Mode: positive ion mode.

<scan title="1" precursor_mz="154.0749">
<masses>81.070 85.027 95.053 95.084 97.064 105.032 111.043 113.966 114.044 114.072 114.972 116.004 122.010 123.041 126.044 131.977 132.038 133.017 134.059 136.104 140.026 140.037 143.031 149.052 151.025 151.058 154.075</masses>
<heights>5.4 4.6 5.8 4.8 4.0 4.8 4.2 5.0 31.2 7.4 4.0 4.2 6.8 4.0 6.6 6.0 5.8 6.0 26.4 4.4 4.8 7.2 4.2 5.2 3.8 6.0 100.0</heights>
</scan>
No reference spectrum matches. Formula: undetermined. Losses from the precursor: C2H4 to 126.044. Small ions: 81.070 C6H9+. Retention 0.7 min.

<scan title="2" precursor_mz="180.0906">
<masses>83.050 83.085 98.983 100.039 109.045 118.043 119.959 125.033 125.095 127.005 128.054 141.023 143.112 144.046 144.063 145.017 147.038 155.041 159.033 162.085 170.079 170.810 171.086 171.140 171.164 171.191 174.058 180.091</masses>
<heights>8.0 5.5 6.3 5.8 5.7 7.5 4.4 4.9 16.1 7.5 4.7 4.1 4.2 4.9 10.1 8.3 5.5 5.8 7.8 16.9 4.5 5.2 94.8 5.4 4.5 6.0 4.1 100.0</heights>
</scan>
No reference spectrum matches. Formula: undetermined. Retention 1.0 min.

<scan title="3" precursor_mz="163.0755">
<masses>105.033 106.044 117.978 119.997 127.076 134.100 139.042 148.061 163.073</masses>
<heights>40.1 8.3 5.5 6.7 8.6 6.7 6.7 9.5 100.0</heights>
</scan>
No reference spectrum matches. Ranked ion formulas (unconfirmed): C10H11O2+ 0.21. Retention 0.8 min.

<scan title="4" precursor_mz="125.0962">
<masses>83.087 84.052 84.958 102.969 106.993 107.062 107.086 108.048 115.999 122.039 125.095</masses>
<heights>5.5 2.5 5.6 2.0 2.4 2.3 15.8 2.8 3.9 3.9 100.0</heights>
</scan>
Ion formula C8H13O+; adduct and structure open. This scan alone may not settle the call. Retention 0.9 min.

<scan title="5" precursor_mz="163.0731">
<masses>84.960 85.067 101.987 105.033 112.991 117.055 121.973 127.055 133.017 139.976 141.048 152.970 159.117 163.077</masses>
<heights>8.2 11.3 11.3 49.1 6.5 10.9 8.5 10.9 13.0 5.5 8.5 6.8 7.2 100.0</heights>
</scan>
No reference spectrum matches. Formula: undetermined. Small ions: 117.055 C5H9O3+. Retention 0.6 min.

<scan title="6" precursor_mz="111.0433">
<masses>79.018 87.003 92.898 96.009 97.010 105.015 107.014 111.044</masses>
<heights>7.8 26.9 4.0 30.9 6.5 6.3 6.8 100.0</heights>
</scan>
Ion formula probably C6H7O2+. This scan alone may not settle the call. Retention 0.6 min.

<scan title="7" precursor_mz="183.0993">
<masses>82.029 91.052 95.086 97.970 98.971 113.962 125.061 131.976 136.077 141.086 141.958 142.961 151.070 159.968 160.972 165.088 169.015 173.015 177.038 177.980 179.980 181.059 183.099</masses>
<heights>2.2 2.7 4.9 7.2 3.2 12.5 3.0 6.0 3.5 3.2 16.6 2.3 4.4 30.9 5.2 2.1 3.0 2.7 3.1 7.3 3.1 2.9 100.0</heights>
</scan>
Likely inorganic or metal-containing ion. Retention 0.9 min.

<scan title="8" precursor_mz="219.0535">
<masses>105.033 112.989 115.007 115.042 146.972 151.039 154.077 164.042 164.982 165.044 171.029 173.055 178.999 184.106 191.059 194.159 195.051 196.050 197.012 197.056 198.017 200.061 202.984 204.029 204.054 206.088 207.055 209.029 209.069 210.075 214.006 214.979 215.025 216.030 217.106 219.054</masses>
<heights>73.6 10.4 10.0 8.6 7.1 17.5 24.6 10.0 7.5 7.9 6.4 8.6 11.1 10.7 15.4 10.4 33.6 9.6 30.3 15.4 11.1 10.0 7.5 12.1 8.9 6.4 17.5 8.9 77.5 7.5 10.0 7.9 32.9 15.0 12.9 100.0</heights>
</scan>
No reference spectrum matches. Formula: undetermined. Losses from the precursor: CO to 191.059. Retention 0.7 min.

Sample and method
Organism: Homo sapiens
MS platform: maXis
Material: feces
Title: Danone fermentation study
Keywords: fecal, fermentation, fermented foods
